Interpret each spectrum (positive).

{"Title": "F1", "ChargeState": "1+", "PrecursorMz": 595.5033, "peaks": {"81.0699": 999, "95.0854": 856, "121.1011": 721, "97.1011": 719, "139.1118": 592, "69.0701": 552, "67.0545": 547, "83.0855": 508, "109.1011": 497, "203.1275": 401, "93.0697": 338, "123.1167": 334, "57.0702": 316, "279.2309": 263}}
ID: Formula candidates: C35H67N2O5+ (score 0.57, explains 96%). If C35H67N2O5+: fragments: 279.2309 C18H31O2+, 203.1275 C10H19O4+, 139.1118 C9H15O+, 123.1167 C9H15+, 121.1011 C9H13+, 109.1011 C8H13+, 97.1011 C7H13+, 95.0854 C7H11+, 93.0697 C7H9+, 83.0855 C6H11+, 81.0699 C6H9+, 69.0701 C5H9+, 67.0545 C5H7+, 57.0702 C4H9+. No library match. Eluted at 347 s.

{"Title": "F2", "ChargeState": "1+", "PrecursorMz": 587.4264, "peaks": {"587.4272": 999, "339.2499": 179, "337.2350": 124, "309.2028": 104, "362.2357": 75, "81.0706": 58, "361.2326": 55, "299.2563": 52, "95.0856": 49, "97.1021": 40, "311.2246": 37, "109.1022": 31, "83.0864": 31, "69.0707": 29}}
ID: Tentative composition C34H60NaO6+. (p = 0.53). Eluted at 345 s.
Peaks:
m/z 587.4272 C34H60NaO6+ (precursor)
m/z 339.2499 C18H36NaO4+
m/z 337.2350 C18H34NaO4+
m/z 309.2028 C16H30NaO4+
m/z 299.2563 C18H35O3+
m/z 97.1021 C7H13+
m/z 95.0856 C7H11+
m/z 83.0864 C6H11+
m/z 81.0706 C6H9+
m/z 69.0707 C5H9+

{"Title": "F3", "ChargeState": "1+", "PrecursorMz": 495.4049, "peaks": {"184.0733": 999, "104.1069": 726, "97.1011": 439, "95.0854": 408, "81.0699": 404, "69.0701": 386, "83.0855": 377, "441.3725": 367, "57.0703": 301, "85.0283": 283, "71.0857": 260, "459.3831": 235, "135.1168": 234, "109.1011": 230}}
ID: Precursor loses 2 H2O to 459.3831, 3 H2O to 441.3725. Small ions: 135.1168 C10H15+, 109.1011 C8H13+, 104.1069 C5H14NO+, 97.1011 C7H13+, 95.0854 C7H11+, 85.0283 C4H5O2+, 83.0855 C6H11+, 81.0699 C6H9+, 71.0857 C5H11+, 69.0701 C5H9+, 57.0703 C4H9+. No confident formula. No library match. Eluted at 344 s.

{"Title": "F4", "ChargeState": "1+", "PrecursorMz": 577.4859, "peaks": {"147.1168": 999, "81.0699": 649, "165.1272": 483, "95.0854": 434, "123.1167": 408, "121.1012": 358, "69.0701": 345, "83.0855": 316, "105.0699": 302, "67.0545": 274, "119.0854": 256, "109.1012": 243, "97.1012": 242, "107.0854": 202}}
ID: Tentative composition C36H65O5+. A better scan would help confirm this. (p = 0.69). Eluted at 345 s.
Peaks:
m/z 165.1272 C11H17O+
m/z 147.1168 C11H15+
m/z 123.1167 C9H15+
m/z 121.1012 C9H13+
m/z 119.0854 C9H11+
m/z 109.1012 C8H13+
m/z 107.0854 C8H11+
m/z 105.0699 C8H9+
m/z 97.1012 C7H13+
m/z 95.0854 C7H11+
m/z 83.0855 C6H11+
m/z 81.0699 C6H9+
m/z 69.0701 C5H9+
m/z 67.0545 C5H7+

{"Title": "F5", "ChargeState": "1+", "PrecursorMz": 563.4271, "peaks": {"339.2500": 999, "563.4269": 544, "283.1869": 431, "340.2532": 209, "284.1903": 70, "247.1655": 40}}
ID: Tentative composition C32H60NaO6+. (p = 0.67). Eluted at 344 s.
Peaks:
m/z 563.4269 C32H60NaO6+ (precursor)
m/z 339.2500 C18H36NaO4+
m/z 283.1869 C14H28NaO4+
m/z 247.1655 C14H24NaO2+

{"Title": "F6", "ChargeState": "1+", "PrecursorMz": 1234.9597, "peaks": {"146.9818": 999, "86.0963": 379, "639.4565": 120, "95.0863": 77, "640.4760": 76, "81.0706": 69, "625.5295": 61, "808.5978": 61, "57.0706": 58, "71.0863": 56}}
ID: Small ions: 95.0863 C7H11+, 86.0963 C5H12N+, 81.0706 C6H9+, 71.0863 C5H11+, 57.0706 C4H9+. No confident formula. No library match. Eluted at 348 s.

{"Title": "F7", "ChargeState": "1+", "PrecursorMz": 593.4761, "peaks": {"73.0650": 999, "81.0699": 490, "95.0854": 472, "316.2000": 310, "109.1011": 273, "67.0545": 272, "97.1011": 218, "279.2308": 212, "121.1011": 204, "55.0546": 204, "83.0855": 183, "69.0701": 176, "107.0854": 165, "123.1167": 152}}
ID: Tentative composition C36H65O6+. A better scan would help confirm this. (p = 0.74). Eluted at 344 s.
Peaks:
m/z 279.2308 C18H31O2+
m/z 123.1167 C9H15+
m/z 121.1011 C9H13+
m/z 109.1011 C8H13+
m/z 107.0854 C8H11+
m/z 97.1011 C7H13+
m/z 95.0854 C7H11+
m/z 83.0855 C6H11+
m/z 81.0699 C6H9+
m/z 73.0650 C4H9O+
m/z 69.0701 C5H9+
m/z 67.0545 C5H7+
m/z 55.0546 C4H7+

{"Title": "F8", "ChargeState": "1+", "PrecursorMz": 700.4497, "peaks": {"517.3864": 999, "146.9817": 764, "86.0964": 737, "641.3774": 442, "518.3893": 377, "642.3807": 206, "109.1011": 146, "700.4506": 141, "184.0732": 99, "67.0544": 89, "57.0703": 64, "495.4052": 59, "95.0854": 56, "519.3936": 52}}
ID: Tentatively the lipid PC 27:1;O (C35H68NO9P, [M+Na]+). (p = 0.60). Eluted at 343 s.
Peaks:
m/z 700.4506 C35H68NNaO9P+ (precursor)
m/z 641.3774 C32H59NaO9P+ (loss of C3H9N)
m/z 495.4052 C30H55O5+
m/z 146.9817 C2H5NaO4P+
m/z 109.1011 C8H13+
m/z 95.0854 C7H11+
m/z 86.0964 C5H12N+
m/z 67.0544 C5H7+
m/z 57.0703 C4H9+

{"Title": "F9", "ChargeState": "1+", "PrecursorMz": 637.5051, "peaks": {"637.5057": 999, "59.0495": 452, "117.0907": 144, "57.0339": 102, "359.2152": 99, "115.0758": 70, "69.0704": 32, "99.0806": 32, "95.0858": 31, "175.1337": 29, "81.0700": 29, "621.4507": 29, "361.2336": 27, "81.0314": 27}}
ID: Small ions: 115.0758 C6H11O2+, 99.0806 C6H11O+, 95.0858 C7H11+, 81.0700 C6H9+, 69.0704 C5H9+, 59.0495 C3H7O+, 57.0339 C3H5O+. No confident formula. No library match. Eluted at 344 s.

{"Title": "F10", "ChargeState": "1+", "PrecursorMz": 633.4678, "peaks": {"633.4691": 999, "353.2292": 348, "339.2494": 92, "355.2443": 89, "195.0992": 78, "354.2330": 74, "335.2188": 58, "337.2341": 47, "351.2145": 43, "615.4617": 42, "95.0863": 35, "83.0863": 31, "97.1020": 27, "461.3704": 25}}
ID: Tentative composition C36H66NaO7+. A better scan would help confirm this. (p = 0.65). Eluted at 343 s.
Peaks:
m/z 633.4691 C36H66NaO7+ (precursor)
m/z 615.4617 C36H64NaO6+ (loss of H2O)
m/z 355.2443 C18H36NaO5+
m/z 353.2292 C18H34NaO5+
m/z 339.2494 C18H36NaO4+
m/z 337.2341 C18H34NaO4+
m/z 335.2188 C18H32NaO4+
m/z 195.0992 C9H16NaO3+
m/z 97.1020 C7H13+
m/z 95.0863 C7H11+
m/z 83.0863 C6H11+

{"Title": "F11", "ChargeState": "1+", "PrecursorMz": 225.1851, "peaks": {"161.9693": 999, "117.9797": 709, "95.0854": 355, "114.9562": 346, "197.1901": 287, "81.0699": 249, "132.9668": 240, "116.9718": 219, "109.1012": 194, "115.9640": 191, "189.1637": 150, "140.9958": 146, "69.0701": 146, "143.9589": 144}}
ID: The ion is C14H25O2+. A better scan would help confirm this. Some main peaks are unassigned, so the spectrum may be mixed. Eluted at 344 s.

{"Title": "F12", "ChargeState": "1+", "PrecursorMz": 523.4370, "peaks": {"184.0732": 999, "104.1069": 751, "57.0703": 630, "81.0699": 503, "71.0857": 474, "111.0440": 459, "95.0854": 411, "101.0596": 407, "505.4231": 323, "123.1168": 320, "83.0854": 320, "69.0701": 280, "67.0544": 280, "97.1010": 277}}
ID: Small ions: 123.1168 C9H15+, 104.1069 C5H14NO+, 97.1010 C7H13+, 95.0854 C7H11+, 83.0854 C6H11+, 81.0699 C6H9+, 71.0857 C5H11+, 69.0701 C5H9+, 67.0544 C5H7+, 57.0703 C4H9+. No confident formula. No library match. Eluted at 345 s.

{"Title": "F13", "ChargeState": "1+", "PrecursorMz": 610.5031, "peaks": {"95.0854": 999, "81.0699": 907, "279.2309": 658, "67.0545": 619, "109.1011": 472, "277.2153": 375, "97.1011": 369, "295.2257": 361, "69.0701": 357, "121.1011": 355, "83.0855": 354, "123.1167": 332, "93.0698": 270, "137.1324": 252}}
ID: Tentatively the lipid FA 36:4;O4 (C36H64O6, [M+NH4]+). (p = 0.52). Eluted at 346 s.
Peaks:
m/z 295.2257 C18H31O3+
m/z 279.2309 C18H31O2+
m/z 277.2153 C18H29O2+
m/z 137.1324 C10H17+
m/z 123.1167 C9H15+
m/z 121.1011 C9H13+
m/z 109.1011 C8H13+
m/z 97.1011 C7H13+
m/z 95.0854 C7H11+
m/z 93.0698 C7H9+
m/z 83.0855 C6H11+
m/z 81.0699 C6H9+
m/z 69.0701 C5H9+
m/z 67.0545 C5H7+

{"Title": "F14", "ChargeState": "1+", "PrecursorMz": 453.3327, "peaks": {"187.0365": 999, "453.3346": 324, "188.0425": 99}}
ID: Tentative composition C28H46NaO3+. (p = 0.68). Eluted at 346 s.
Candidates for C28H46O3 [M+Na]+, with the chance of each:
0.18 Cc1cc(O)c(C=O)c2c1OC(C)(CCCC(C)CCCC(C)CCCC(C)C)CC2
0.10 CC1=C(C)C2=C(CCC(C)(CCCC(C)CCCC(C)CCCC(C)C)O2)C(=O)C1=O
0.07 Cc1c(O)cc2c(c1C=O)OC(C)(CCCC(C)CCCC(C)CCCC(C)C)CC2
0.06 CC(=CCC1=C(O)C(C)=C(C)C(=O)C1=O)CCCC(C)CCCC(C)CCCC(C)C
0.05 CC(=O)c1c(O)ccc2c1OC(C)(CCCC(C)CCCC(C)CCCC(C)C)CC2
0.54 other
Peaks:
m/z 453.3346 C28H46NaO3+ (precursor)
m/z 187.0365 C9H8NaO3+

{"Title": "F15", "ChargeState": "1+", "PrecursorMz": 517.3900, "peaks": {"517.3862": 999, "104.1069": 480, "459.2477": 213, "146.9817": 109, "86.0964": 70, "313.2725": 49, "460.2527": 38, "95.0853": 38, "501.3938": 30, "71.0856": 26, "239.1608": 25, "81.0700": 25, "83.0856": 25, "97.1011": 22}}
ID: Small ions: 104.1069 C5H14NO+, 95.0853 C7H11+, 86.0964 C5H12N+, 83.0856 C6H11+, 81.0700 C6H9+, 71.0856 C5H11+. No confident formula. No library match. Eluted at 343 s.

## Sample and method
Species: Homo sapiens
Acquired on: Q Exactive
Preparation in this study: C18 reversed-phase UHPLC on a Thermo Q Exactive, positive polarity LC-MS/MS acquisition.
Material: blood plasma
Method: C18 RP-UHPLC, positive mode, Q Exactive
Project: ONR HumanStudy
Repository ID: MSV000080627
